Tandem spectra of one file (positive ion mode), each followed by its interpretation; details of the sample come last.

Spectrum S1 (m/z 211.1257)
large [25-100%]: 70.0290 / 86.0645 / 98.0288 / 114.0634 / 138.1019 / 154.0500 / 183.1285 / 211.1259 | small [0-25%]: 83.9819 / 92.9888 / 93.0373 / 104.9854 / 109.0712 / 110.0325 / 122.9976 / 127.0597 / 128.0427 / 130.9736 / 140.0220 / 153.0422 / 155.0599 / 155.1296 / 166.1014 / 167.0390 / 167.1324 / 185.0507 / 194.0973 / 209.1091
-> No confident match or formula. Eluted at 3.9 min.

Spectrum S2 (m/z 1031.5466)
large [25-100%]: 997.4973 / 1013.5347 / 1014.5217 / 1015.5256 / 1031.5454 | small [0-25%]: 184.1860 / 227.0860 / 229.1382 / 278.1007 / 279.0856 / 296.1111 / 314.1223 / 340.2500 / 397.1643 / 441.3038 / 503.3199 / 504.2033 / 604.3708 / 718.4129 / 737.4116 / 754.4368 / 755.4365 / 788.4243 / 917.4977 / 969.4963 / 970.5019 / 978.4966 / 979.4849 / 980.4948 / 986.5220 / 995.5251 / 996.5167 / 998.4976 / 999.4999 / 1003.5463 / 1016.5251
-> Mass differences fit H2O to 1013.5347, 2 H2O to 995.5251. Eluted at 4.1 min.

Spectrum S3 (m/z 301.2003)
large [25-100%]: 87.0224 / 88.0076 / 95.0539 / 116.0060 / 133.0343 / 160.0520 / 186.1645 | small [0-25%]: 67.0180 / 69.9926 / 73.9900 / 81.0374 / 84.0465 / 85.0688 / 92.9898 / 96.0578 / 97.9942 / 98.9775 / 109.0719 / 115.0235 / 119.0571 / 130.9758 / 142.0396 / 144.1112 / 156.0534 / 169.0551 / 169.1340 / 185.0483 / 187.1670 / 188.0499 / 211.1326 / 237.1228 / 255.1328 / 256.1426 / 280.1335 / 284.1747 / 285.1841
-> By mass alone: 169.1340 C9H17N2O+, 67.0180 C4H3O+. Eluted at 4.1 min.

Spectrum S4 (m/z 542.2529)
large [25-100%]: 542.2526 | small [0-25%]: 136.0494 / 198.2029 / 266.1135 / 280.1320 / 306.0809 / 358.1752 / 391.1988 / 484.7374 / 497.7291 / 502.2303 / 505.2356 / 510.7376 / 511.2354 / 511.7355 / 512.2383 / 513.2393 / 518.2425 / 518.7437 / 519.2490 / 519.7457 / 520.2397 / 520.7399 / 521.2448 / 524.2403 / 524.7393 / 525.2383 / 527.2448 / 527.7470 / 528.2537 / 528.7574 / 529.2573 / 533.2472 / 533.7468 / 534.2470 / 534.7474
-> Mass differences fit H2O to 524.2403. Eluted at 4.3 min.

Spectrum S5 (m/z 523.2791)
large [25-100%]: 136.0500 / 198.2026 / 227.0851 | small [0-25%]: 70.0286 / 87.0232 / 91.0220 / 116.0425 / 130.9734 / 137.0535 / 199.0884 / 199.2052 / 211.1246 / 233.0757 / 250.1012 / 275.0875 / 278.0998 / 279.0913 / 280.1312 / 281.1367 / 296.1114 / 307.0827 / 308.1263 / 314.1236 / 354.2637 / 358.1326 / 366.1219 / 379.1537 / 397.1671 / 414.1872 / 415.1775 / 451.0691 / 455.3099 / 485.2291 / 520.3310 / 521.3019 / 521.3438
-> By mass alone: 136.0500 C6H6N3O+, 70.0286 C3H4NO+. Eluted at 4.3 min.

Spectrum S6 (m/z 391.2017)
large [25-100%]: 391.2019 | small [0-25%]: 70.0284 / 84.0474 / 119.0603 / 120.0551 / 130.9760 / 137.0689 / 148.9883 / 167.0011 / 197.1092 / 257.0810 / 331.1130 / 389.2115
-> By mass alone: 120.0551 C6H6N3+, 119.0603 C7H7N2+, 70.0284 C3H4NO+. Eluted at 4.3 min.

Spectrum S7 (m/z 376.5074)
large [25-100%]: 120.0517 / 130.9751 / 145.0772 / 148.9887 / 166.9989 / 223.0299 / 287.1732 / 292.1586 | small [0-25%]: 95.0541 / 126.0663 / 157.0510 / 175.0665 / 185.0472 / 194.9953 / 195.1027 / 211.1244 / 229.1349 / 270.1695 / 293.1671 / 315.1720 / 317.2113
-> Reads as inorganic or metal-containing ion. This scan alone may not settle the call. Confidence 0.78. Eluted at 4.3 min.

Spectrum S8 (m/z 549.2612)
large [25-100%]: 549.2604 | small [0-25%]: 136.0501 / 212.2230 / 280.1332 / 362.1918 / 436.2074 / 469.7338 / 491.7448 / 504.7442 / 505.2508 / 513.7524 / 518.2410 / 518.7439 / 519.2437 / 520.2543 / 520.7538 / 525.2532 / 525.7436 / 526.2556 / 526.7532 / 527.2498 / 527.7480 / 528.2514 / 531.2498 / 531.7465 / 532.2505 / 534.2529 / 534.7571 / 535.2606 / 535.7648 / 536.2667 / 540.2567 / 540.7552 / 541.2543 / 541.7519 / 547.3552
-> Mass differences fit H2O to 531.2498. By mass alone: 136.0501 C6H6N3O+. Eluted at 4.4 min.

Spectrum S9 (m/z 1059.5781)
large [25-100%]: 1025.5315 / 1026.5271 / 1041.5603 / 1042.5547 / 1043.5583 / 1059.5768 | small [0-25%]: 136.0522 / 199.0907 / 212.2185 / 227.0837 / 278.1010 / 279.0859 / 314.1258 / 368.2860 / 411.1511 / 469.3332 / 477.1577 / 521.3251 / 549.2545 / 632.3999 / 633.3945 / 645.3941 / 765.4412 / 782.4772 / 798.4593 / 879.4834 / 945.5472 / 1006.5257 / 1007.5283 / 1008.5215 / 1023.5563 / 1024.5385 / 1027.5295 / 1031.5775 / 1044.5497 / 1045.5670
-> Mass differences fit H2O + NH3 to 1024.5385, 2 H2O to 1023.5563. Eluted at 4.5 min.

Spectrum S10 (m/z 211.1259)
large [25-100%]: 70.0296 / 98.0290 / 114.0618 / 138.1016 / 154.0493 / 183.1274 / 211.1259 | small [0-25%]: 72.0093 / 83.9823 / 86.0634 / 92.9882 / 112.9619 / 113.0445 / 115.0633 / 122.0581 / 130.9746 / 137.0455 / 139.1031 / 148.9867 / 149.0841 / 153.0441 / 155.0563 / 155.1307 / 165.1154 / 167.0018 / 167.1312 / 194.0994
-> Mass differences fit NH3 to 194.0994. Eluted at 4.5 min.

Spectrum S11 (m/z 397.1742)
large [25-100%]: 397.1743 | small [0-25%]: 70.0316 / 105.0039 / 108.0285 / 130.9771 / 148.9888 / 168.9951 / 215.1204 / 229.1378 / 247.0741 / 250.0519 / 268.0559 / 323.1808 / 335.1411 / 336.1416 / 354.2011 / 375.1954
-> Best ion formula, uncertain: C20H26N2NaO5+. This scan alone may not settle the call. Eluted at 4.6 min.

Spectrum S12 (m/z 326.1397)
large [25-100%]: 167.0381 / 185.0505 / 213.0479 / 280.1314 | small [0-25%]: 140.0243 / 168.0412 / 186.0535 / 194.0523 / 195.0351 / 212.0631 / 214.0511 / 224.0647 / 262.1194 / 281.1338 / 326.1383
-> Best ion formula, uncertain: C19H20NO4+. Some main peaks are unassigned, so the spectrum may be mixed. Eluted at 4.6 min.

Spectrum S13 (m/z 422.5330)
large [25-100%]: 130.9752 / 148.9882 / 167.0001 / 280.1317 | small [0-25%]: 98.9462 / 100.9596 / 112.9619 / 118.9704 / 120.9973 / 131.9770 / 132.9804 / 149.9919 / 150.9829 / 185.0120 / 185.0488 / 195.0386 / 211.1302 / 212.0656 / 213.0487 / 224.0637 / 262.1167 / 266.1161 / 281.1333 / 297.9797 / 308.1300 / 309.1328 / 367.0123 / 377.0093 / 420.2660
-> Reads as inorganic or metal-containing ion. This scan alone may not settle the call. Confidence 0.78. Eluted at 4.7 min.

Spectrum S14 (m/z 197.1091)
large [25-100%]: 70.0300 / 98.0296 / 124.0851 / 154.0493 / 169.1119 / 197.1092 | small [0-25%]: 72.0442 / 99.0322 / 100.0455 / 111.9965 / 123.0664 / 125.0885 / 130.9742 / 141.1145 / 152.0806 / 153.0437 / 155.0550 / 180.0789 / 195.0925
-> No annotation. Eluted at 5.2 min.

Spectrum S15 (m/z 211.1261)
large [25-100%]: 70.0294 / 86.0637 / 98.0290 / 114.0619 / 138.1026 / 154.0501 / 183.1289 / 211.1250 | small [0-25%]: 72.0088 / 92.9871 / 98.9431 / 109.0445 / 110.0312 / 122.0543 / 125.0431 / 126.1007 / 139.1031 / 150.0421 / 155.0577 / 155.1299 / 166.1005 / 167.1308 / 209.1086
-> Unknown. Eluted at 5.2 min.

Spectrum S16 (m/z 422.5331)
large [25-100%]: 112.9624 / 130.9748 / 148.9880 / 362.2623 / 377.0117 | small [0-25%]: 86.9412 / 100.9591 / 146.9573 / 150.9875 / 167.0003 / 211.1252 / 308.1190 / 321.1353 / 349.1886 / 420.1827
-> Reads as inorganic or metal-containing ion. Confidence 0.80. Eluted at 5.3 min.

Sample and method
Species named by the depositors: Skin microbe isolates
Instrument: impact HD
Sample: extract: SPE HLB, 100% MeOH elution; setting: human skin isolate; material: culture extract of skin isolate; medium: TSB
Title: Human Skin Microbiome Isolates
Repository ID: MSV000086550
